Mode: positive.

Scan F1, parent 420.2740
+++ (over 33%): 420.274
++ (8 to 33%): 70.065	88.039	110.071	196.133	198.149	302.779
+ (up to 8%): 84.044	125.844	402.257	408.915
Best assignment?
Best ion formula, uncertain: C24H38NO5+. Observed at 7.8 min. Energy setting: 32.
Chance of each structure for C24H37NO5 [M+H]+: 0.14 CC1CCC(O)Cc2ccc(c(CO)c2)C2CCC(O)C2(C)CCC(=O)NCCO1; 0.86 none of these
Assigned peaks: m/z 70.065 C4H8N+; m/z 84.044 C4H6NO+; m/z 88.039 C3H6NO2+; m/z 196.133 C11H18NO2+; m/z 198.149 C11H20NO2+; m/z 420.274 C24H38NO5+ precursor

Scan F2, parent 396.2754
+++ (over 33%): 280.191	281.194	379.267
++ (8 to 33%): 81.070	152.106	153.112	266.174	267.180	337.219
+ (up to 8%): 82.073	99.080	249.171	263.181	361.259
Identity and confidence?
Best ion formula, uncertain: C22H38NO5+. This scan alone may not settle the call. Much of the strong signal is not assigned to this ion. Observed at 7.7 min. Energy setting: 32.

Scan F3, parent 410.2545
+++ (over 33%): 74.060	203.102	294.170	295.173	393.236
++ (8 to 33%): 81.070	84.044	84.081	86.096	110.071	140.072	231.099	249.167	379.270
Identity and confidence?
Ion formula C22H36NO6+; adduct and structure open. This scan alone may not settle the call. Much of the strong signal is not assigned to this ion. Observed at 7.8 min. Energy setting: 32.

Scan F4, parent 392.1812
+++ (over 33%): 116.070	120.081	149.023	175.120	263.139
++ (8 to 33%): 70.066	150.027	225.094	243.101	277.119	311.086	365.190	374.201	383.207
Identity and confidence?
Best ion formula, uncertain: C19H26N3O6+. The spectrum may be mixed. Observed at 7.6 min. Energy setting: 32.
Chance of each structure for C19H25N3O6 [M+H]+: 0.34 Phe-Glu-Pro, NC(Cc1ccccc1)C(=O)NC(CCC(=O)O)C(=O)N1CCCC1C(=O)O; 0.09 Glu-Phe-Pro, NC(CCC(=O)O)C(=O)NC(Cc1ccccc1)C(=O)N1CCCC1C(=O)O; 0.57 none of these
Assigned peaks: m/z 70.066 C4H8N+; m/z 116.070 C5H10NO2+; m/z 120.081 C8H10N+; m/z 149.023 C8H5O3+; m/z 243.101 C15H15O3+; m/z 263.139 C14H19N2O3+; m/z 277.119 C14H17N2O4+

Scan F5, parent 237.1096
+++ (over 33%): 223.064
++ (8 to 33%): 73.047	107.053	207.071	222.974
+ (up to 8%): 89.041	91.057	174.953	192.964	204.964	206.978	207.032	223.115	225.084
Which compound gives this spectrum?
Likely siloxane background ion. The spectrum may be mixed. Observed at 7.7 min. Energy setting: 32.

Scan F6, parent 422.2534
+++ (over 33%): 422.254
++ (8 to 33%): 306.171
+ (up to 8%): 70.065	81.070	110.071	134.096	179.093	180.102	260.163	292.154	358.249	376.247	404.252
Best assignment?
Best ion formula, uncertain: C23H36NO6+. Observed at 7.7 min. Energy setting: 32.
Assigned peaks: m/z 70.065 C4H8N+; m/z 81.070 C6H9+; m/z 134.096 C9H12N+; m/z 179.093 C10H13NO2+•; m/z 180.102 C10H14NO2+; m/z 292.154 C16H22NO4+; m/z 306.171 C17H24NO4+; m/z 422.254 C23H36NO6+ precursor

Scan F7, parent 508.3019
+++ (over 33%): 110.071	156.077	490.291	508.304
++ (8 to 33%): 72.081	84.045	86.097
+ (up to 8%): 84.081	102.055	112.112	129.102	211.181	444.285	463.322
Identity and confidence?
Best ion formula, uncertain: C26H42N3O7+. Observed at 7.7 min. Energy setting: 32.
Assigned peaks: m/z 72.081 C4H10N+; m/z 84.045 C4H6NO+; m/z 84.081 C5H10N+; m/z 86.097 C5H12N+; m/z 102.055 C4H8NO2+; m/z 110.071 C5H8N3+; m/z 112.112 C7H14N+; m/z 129.102 C6H13N2O+; m/z 156.077 C6H10N3O2+; m/z 211.181 C12H23N2O+; m/z 444.285 C25H38N3O4+; m/z 490.291 C26H40N3O6+; m/z 508.304 C26H42N3O7+ precursor

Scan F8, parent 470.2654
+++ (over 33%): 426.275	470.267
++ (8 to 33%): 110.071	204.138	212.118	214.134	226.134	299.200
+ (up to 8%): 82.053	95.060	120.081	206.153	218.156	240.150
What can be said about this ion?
Best ion formula, uncertain: C26H36N3O5+. Observed at 7.7 min. Energy setting: 32.
Assigned peaks: m/z 95.060 C5H7N2+; m/z 110.071 C5H8N3+; m/z 120.081 C8H10N+; m/z 204.138 C13H18NO+; m/z 206.153 C13H20NO+; m/z 212.118 C13H14N3+; m/z 214.134 C13H16N3+; m/z 226.134 C14H16N3+; m/z 240.150 C15H18N3+; m/z 299.200 C20H27O2+; m/z 426.275 C25H36N3O3+; m/z 470.267 C26H36N3O5+ precursor

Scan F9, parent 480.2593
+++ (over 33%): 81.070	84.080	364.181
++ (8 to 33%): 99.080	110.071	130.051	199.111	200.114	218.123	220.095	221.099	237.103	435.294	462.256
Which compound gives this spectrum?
Low-mass fragments fit 110.071 C5H8N3+, 99.080 C6H11O+, 84.080 C5H10N+, 81.070 C6H9+. Commonly read as 110.071 (histidine immonium), 84.080 (lysine or pipecolate immonium), though other structures fit. No confident formula. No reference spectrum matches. The spectrum may be mixed. Observed at 7.6 min. Energy setting: 32.

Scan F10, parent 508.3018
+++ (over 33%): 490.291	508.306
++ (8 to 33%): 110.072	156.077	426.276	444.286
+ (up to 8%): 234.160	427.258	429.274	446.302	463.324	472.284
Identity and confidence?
Neutral losses: H2O to 490.291, CH2O2 + H2O to 444.286. Candidate ion formulas, none certain: C26H42N3O7+, score 0.88. Top candidate: [M+H]+ of C26H41N3O7. Assuming C26H42N3O7+: peaks explained: 490.291 C26H40N3O6+, 444.286 C25H38N3O4+, 426.276 C25H36N3O3+, 156.077 C6H10N3O2+, 110.072 C5H8N3+. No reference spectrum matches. Observed at 7.8 min. Energy setting: 32.

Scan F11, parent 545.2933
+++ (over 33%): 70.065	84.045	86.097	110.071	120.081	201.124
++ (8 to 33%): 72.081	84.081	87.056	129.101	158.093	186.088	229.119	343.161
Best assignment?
Likely formula C23H40N6O9 ([M+H]+, ion C23H41N6O9+). This scan alone may not settle the call. Observed at 7.7 min. Energy setting: 32.
Assigned peaks: m/z 70.065 C4H8N+; m/z 72.081 C4H10N+; m/z 84.045 C4H6NO+; m/z 84.081 C5H10N+; m/z 86.097 C5H12N+; m/z 87.056 C3H7N2O+; m/z 110.071 C5H8N3+; m/z 120.081 C8H10N+; m/z 158.093 C6H12N3O2+; m/z 186.088 C7H12N3O3+; m/z 201.124 C9H17N2O3+; m/z 343.161 C14H23N4O6+

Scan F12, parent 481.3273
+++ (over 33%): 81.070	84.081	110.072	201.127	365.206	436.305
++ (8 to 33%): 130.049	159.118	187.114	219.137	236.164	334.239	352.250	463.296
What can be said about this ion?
Ion formula C26H45N2O6+; adduct and structure open. This scan alone may not settle the call. The spectrum may be mixed. Observed at 7.7 min. Energy setting: 32.
Assigned peaks: m/z 81.070 C6H9+; m/z 84.081 C5H10N+; m/z 130.049 C5H8NO3+; m/z 159.118 C12H15+; m/z 201.127 C14H17O+; m/z 236.164 C14H22NO2+; m/z 352.250 C23H32N2O+•; m/z 436.305 C25H42NO5+

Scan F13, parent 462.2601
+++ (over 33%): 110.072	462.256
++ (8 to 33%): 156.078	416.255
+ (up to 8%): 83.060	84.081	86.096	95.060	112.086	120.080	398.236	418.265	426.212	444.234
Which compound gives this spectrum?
Neutral losses: CH2O2 to 416.255. Low-mass fragments fit 110.072 C5H8N3+, 84.081 C5H10N+. Commonly read as 110.072 (histidine immonium), though other structures fit. No confident formula. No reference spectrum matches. Observed at 7.8 min. Energy setting: 32.

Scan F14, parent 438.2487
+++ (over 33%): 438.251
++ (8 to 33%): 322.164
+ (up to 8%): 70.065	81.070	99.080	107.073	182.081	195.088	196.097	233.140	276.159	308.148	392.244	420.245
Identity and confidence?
Best ion formula, uncertain: C23H36NO7+. Observed at 7.7 min. Energy setting: 32.
Assigned peaks: m/z 70.065 C4H8N+; m/z 81.070 C6H9+; m/z 99.080 C6H11O+; m/z 107.073 C7H9N+•; m/z 182.081 C9H12NO3+; m/z 195.088 C10H13NO3+•; m/z 196.097 C10H14NO3+; m/z 276.159 C16H22NO3+; m/z 322.164 C17H24NO5+; m/z 392.244 C22H34NO5+; m/z 438.251 C23H36NO7+ precursor

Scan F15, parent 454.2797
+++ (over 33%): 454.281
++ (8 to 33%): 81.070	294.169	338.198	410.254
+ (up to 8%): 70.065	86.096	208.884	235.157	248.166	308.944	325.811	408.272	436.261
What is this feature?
Best ion formula, uncertain: C24H40NO7+. Observed at 7.8 min. Energy setting: 32.

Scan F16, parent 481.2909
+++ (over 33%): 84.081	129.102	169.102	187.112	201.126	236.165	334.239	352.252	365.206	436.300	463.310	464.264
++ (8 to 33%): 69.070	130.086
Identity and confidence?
Best ion formula, uncertain: C25H41N2O7+. This scan alone may not settle the call. The spectrum may be mixed. Observed at 7.7 min. Energy setting: 32.
Assigned peaks: m/z 69.070 C5H9+; m/z 84.081 C5H10N+; m/z 129.102 C6H13N2O+; m/z 130.086 C6H12NO2+; m/z 169.102 C13H13+; m/z 187.112 C13H15O+; m/z 236.165 C14H22NO2+; m/z 334.239 C20H32NO3+; m/z 352.252 C23H32N2O+•; m/z 365.206 C19H29N2O5+; m/z 464.264 C25H38NO7+

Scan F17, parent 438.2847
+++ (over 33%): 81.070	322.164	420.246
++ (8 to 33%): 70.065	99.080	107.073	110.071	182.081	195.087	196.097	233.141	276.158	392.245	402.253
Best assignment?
Best ion formula, uncertain: C24H40NO6+. This scan alone may not settle the call. The spectrum may be mixed. Observed at 7.8 min. Energy setting: 32.

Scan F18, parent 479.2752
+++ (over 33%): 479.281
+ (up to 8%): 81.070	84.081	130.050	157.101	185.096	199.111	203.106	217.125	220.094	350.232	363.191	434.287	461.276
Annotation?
Neutral losses: C5H7NO3 to 350.232. Low-mass fragments fit 157.101 C12H13+, 130.050 C5H8NO3+, 84.081 C5H10N+, 81.070 C6H9+. Commonly read as 84.081 (lysine or pipecolate immonium), though other structures fit. No confident formula. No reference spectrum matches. Observed at 7.7 min. Energy setting: 32.

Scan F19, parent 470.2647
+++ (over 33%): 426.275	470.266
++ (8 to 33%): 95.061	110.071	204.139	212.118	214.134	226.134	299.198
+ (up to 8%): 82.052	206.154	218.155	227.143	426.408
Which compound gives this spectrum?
Best ion formula, uncertain: C26H36N3O5+. Observed at 7.6 min. Energy setting: 32.
Assigned peaks: m/z 95.061 C5H7N2+; m/z 110.071 C5H8N3+; m/z 204.139 C13H18NO+; m/z 206.154 C13H20NO+; m/z 212.118 C13H14N3+; m/z 214.134 C13H16N3+; m/z 226.134 C14H16N3+; m/z 426.275 C25H36N3O3+; m/z 470.266 C26H36N3O5+ precursor

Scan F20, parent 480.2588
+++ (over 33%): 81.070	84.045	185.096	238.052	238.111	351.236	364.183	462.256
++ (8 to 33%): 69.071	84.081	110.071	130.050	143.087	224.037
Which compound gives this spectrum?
Best ion formula, uncertain: C25H38NO8+. The spectrum may be mixed. Observed at 7.7 min. Energy setting: 32.

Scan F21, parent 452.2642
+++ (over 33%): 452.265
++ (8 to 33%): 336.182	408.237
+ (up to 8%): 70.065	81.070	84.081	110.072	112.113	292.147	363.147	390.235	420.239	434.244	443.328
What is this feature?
Best ion formula, uncertain: C24H38NO7+. Observed at 7.7 min. Energy setting: 32.
Assigned peaks: m/z 70.065 C4H8N+; m/z 81.070 C6H9+; m/z 84.081 C5H10N+; m/z 112.113 C7H14N+; m/z 408.237 C22H34NO6+; m/z 420.239 C23H34NO6+; m/z 452.265 C24H38NO7+ precursor

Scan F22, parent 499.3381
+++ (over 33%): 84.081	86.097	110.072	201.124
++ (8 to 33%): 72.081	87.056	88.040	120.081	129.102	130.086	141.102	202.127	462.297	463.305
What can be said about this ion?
Best ion formula, uncertain: C26H47N2O7+. This ion alone may not settle the call. Observed at 7.7 min. Energy setting: 32.
Assigned peaks: m/z 72.081 C4H10N+; m/z 84.081 C5H10N+; m/z 86.097 C5H12N+; m/z 87.056 C3H7N2O+; m/z 88.040 C3H6NO2+; m/z 120.081 C8H10N+; m/z 129.102 C6H13N2O+; m/z 130.086 C6H12NO2+; m/z 141.102 C7H13N2O+; m/z 201.124 C9H17N2O3+

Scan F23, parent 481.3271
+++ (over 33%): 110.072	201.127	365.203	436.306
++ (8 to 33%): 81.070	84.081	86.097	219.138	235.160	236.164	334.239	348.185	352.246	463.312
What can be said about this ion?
Ion formula C26H45N2O6+; adduct and structure open. This scan alone may not settle the call. The spectrum may be mixed. Observed at 7.6 min. Energy setting: 32.
Assigned peaks: m/z 81.070 C6H9+; m/z 84.081 C5H10N+; m/z 86.097 C5H12N+; m/z 201.127 C14H17O+; m/z 219.138 C14H19O2+; m/z 236.164 C14H22NO2+; m/z 334.239 C23H30N2+•; m/z 436.306 C25H42NO5+

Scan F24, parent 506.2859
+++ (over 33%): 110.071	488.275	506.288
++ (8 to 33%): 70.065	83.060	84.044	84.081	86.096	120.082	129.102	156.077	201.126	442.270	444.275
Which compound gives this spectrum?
Best ion formula, uncertain: C26H40N3O7+. Observed at 7.7 min. Energy setting: 32.
Assigned peaks: m/z 70.065 C4H8N+; m/z 83.060 C4H7N2+; m/z 84.044 C4H6NO+; m/z 84.081 C5H10N+; m/z 86.096 C5H12N+; m/z 110.071 C5H8N3+; m/z 129.102 C6H13N2O+; m/z 156.077 C6H10N3O2+; m/z 201.126 C12H15N3+•; m/z 442.270 C25H36N3O4+; m/z 488.275 C26H38N3O6+; m/z 506.288 C26H40N3O7+ precursor

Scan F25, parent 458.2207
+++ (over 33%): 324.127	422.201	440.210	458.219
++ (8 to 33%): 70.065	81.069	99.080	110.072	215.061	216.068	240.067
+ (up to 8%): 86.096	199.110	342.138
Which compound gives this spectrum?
Neutral losses: H2O to 440.210, 2 H2O to 422.201. Low-mass fragments fit 99.080 C6H11O+, 81.069 C6H9+, 70.065 C4H8N+. Candidate ion formulas, none certain: C25H33ClN3O3+, score 0.35. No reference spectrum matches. Observed at 7.7 min. Energy setting: 32.

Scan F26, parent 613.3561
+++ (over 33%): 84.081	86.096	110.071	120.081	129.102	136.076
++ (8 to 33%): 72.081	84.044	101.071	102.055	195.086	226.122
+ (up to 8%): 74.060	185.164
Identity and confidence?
Likely formula C28H48N6O9 ([M+H]+, ion C28H49N6O9+). This scan alone may not settle the call. Observed at 7.8 min. Energy setting: 32.
Assigned peaks: m/z 72.081 C4H10N+; m/z 74.060 C3H8NO+; m/z 84.044 C4H6NO+; m/z 84.081 C5H10N+; m/z 86.096 C5H12N+; m/z 101.071 C4H9N2O+; m/z 102.055 C4H8NO2+; m/z 110.071 C5H8N3+; m/z 120.081 C8H10N+; m/z 129.102 C6H13N2O+; m/z 136.076 C8H10NO+; m/z 195.086 C7H15O6+

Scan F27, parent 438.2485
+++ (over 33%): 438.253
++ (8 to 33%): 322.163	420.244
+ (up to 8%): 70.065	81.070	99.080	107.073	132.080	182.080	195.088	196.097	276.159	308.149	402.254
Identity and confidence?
Low-mass fragments fit 99.080 C6H11O+, 81.070 C6H9+, 70.065 C4H8N+. Commonly read as 70.065 (proline immonium), though other structures fit. No confident formula. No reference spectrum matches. Observed at 7.8 min. Energy setting: 32.

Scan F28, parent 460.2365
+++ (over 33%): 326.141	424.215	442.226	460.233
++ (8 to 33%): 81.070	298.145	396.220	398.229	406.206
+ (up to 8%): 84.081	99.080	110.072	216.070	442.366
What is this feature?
Neutral losses: H2O to 442.226, 2 H2O to 424.215, 3 H2O to 406.206. Candidate ion formulas, none certain: C22H38NO7S+, score 0.56. Top candidate: [M+H]+ of C22H37NO7S. Assuming C22H38NO7S+: fragment formulas: 442.226 C22H36NO6S+, 424.215 C22H34NO5S+, 406.206 C22H32NO4S+, 396.220 C21H34NO4S+, 326.141 C16H24NO4S+, 216.070 C9H14NO3S+, 99.080 C6H11O+, 84.081 C5H10N+, 81.070 C6H9+. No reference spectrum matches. Observed at 7.8 min. Energy setting: 32.

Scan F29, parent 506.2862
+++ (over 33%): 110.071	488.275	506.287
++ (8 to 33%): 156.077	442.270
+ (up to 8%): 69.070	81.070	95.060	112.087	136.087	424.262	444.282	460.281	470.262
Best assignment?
Likely formula C26H39N3O7 ([M+H]+, ion C26H40N3O7+). Observed at 7.6 min. Energy setting: 32.
Assigned peaks: m/z 69.070 C5H9+; m/z 81.070 C6H9+; m/z 110.071 C5H8N3+; m/z 136.087 C7H10N3+; m/z 156.077 C6H10N3O2+; m/z 442.270 C25H36N3O4+; m/z 488.275 C26H38N3O6+; m/z 506.287 C26H40N3O7+ precursor

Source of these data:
Organism or sample type: Homo sapiens
Acquired on: Thermo Q Exactive HF-X Orbitrap
Study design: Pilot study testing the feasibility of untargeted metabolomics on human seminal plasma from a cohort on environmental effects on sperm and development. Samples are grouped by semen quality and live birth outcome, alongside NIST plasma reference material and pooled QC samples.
Birth outcome: Not-live birth
Clinical group: normal semen quality
Material: seminal plasma
Sample: seminal quality: NSQ
Study: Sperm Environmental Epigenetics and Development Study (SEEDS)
